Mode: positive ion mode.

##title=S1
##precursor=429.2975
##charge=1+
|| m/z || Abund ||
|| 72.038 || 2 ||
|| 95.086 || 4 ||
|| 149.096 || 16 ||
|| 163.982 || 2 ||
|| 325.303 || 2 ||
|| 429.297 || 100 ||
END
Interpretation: Small ions: 149.096 C10H13O+, 95.086 C7H11+. Formula candidates: C25H42NaO4+, score 0.17. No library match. Eluted at 6.7 min.

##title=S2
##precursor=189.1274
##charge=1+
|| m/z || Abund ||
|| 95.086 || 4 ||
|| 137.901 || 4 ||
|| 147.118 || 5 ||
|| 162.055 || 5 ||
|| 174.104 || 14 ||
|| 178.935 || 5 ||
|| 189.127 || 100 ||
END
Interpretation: Precursor loses C2H2O to 147.118. Fragment formulas: 147.118 C11H15+, 95.086 C7H11+. Likely formula C13H16O ([M+H]+, ion C13H17O+). (p = 0.83). Eluted at 6.2 min.
Structure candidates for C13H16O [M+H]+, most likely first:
  0.13 2,3,5,6,7-pentamethyl-1-benzofuran, Cc1cc2c(C)c(C)oc2c(C)c1C
  0.10 1-(3-tert-butylphenyl)prop-2-yn-1-ol, C#CC(O)c1cccc(C(C)(C)C)c1
  0.06 CC1=CC2=CCC(C)(C)C2=CC(=O)C1 (in silico)
  0.71 other

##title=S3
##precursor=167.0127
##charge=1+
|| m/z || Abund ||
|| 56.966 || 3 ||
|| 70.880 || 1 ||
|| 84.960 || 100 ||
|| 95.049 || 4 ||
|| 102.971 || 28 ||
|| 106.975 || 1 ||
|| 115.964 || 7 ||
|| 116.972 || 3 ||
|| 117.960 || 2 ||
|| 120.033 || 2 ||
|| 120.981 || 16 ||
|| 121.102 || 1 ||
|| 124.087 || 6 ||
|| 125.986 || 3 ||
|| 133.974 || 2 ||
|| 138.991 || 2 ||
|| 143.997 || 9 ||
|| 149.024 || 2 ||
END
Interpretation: Reads as inorganic or metal-containing ion. (p = 0.80). Eluted at 6.2 min.

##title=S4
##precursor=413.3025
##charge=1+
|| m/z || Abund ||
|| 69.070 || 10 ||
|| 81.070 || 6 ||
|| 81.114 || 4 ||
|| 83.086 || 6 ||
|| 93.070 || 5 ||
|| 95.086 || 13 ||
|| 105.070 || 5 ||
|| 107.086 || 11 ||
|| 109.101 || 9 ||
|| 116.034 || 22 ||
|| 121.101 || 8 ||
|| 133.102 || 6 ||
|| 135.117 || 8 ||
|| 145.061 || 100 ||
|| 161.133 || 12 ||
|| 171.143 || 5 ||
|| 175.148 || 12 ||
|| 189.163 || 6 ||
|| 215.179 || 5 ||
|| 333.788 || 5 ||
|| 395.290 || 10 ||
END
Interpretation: Small ions: 145.061 C5H9N2O3+, 116.034 C4H6NO3+, 95.086 C7H11+. Formula: undetermined. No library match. Eluted at 6.3 min.

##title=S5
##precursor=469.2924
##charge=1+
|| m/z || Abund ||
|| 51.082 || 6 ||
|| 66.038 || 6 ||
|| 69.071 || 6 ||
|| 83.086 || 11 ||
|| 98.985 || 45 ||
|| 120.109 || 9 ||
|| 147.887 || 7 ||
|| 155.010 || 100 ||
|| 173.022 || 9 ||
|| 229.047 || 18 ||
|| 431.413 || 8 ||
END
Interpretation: Main product ions: 229.047 C6H14O7P+, 155.010 C3H8O5P+, 98.985 H4O4P+. Likely the lipid LPG O-16:1 (C22H45O8P, [M+H]+). (p = 0.89). Eluted at 6.6 min.

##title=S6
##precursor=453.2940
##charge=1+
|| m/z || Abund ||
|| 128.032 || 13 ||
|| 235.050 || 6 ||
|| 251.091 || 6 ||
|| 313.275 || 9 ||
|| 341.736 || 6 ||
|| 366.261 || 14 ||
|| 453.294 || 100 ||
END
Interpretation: Fragments: 366.261 C19H37NNaO4+, 128.032 C3H7NNaO3+. Likely formula C22H42N2O6 ([M+Na]+, ion C22H42N2NaO6+). (p = 0.89). Eluted at 6.3 min.
Structure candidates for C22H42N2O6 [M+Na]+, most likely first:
  0.10 N-3-hydroxy-13-methyl-hexadecanoyl glycyl-serine, CC(C)CCCCCCCCCCCC(O)CC(=O)NCC(=O)NC(CO)C(=O)O
  0.04 CCCCCCCCCCCCCCCC(=O)NC(CO)C(=O)NC(CO)C(=O)O (in silico)
  0.86 other

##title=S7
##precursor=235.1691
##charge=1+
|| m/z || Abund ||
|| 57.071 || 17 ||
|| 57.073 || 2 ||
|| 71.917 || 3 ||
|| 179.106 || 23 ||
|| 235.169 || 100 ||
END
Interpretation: Precursor loses C4H8 to 179.106. Assigned ions: 179.106 C11H15O2+, 57.071 C4H9+. Likely formula C15H22O2 ([M+H]+, ion C15H23O2+). (p = 0.85). Eluted at 6.3 min.
Structure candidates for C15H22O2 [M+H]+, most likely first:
  0.34 3,5-Ditert-butyl-4-hydroxybenzaldehyde, CC(C)(C)c1cc(C=O)cc(C(C)(C)C)c1O
  0.09 3,5-Di-tert-butylsalicylaldehyde, CC(C)(C)c1cc(C=O)c(O)c(C(C)(C)C)c1
  0.08 1-(4-butoxyphenyl)pentan-1-one, CCCCOc1ccc(C(=O)CCCC)cc1
  0.49 other

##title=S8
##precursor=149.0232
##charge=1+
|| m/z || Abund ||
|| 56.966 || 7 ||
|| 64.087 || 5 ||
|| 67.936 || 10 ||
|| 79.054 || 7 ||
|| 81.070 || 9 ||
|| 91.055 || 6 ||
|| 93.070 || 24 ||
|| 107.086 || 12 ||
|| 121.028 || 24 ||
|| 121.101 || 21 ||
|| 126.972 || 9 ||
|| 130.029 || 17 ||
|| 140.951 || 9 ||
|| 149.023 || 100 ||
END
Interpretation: Precursor loses CO to 121.028. Tentative composition C8H5O3+. Eluted at 6.4 min.

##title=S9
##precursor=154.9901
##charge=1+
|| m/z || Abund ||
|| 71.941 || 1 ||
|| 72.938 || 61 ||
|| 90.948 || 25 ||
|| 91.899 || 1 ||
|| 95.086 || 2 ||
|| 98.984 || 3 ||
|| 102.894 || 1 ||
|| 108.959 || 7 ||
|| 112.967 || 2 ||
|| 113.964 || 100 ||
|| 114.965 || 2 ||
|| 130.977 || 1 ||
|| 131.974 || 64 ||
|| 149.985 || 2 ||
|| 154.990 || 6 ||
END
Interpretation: Reads as inorganic or metal-containing ion. (p = 0.80). Eluted at 6.6 min.

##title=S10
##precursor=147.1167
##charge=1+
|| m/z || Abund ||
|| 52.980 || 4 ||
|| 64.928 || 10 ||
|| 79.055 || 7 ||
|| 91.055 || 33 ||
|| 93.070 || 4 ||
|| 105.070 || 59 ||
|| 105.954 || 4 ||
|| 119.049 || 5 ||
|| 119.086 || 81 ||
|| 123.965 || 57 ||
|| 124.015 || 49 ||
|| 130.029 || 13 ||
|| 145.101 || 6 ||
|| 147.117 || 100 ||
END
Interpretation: Precursor loses C2H4 to 119.086, C3H6 to 105.070, C4H8 to 91.055. Tentative composition C11H15+. (p = 0.89). Eluted at 6.5 min.

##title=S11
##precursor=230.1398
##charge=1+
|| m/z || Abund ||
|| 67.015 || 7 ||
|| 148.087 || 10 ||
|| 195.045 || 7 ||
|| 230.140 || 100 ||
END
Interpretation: Composition C12H16N5+; not identified further. A better scan would help confirm this. Eluted at 6.1 min.

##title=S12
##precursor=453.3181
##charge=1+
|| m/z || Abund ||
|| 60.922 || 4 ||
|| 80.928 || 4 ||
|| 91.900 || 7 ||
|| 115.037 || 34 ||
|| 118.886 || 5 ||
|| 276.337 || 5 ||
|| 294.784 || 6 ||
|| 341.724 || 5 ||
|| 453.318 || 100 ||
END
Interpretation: Composition C24H46NaO6+; not identified further. A better scan would help confirm this. Eluted at 6.5 min.

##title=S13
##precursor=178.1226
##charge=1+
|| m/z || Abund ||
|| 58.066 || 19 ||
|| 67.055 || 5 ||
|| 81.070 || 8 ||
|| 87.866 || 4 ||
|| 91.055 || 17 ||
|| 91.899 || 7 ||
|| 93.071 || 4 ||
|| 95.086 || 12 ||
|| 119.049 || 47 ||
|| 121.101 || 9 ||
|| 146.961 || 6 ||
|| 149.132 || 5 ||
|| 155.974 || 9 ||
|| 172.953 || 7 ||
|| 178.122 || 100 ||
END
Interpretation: Precursor loses C3H9N to 119.049. Fragments: 119.049 C8H7O+, 58.066 C3H8N+. Likely formula C11H16NO ([M]+, ion C11H16NO+). (p = 0.85). Eluted at 6.7 min.
Structure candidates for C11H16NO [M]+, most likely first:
  0.35 (2-formylphenyl)methyl-trimethylazanium, C[N+](C)(C)Cc1ccccc1C=O
  0.14 trimethyl(phenacyl)azanium, C[N+](C)(C)CC(=O)c1ccccc1
  0.12 (3-formylphenyl)methyl-trimethylazanium, C[N+](C)(C)Cc1cccc(C=O)c1
  0.10 (4-formylphenyl)methyl-trimethylazanium, C[N+](C)(C)Cc1ccc(C=O)cc1
  0.29 other

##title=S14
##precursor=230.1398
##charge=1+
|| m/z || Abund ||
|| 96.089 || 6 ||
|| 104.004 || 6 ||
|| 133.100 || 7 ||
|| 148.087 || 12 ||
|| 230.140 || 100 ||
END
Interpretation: Tentative composition C12H16N5+. A better scan would help confirm this. Eluted at 6.7 min.

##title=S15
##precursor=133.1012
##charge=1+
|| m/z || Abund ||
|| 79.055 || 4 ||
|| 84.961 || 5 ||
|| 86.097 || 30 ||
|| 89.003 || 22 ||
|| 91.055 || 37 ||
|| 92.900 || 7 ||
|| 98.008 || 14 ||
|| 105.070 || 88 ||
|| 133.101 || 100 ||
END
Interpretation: Precursor loses C2H4 to 105.070, C3H6 to 91.055. Small ions: 105.070 C8H9+, 91.055 C7H7+. Possible markers: 91.055 (benzyl or tropylium). Formula: undetermined. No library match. Eluted at 6.6 min.

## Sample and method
Organism or sample type: Rattus norvegicus
Acquired on: Q Exactive
Study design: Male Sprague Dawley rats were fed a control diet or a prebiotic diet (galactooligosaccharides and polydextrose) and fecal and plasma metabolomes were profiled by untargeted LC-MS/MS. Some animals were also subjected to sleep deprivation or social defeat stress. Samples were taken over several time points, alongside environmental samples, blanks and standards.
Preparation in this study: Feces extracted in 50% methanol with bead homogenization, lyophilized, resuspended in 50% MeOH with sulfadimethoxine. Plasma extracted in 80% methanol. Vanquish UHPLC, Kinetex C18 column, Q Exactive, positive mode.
Sample: material: feces; strain: Sprague Dawley; sleep: sleep deprivation; latitude and longitude as deposited: 42.06 N, 87.67 W; method: C18 reverse phase, positive mode, Q Exactive; treatment: prebiotic diet (GOS and polydextrose); extract: methanol-water methanol-water (1:1); time: time point 4
Project: ONR Primary - Stool and Plasma
Repository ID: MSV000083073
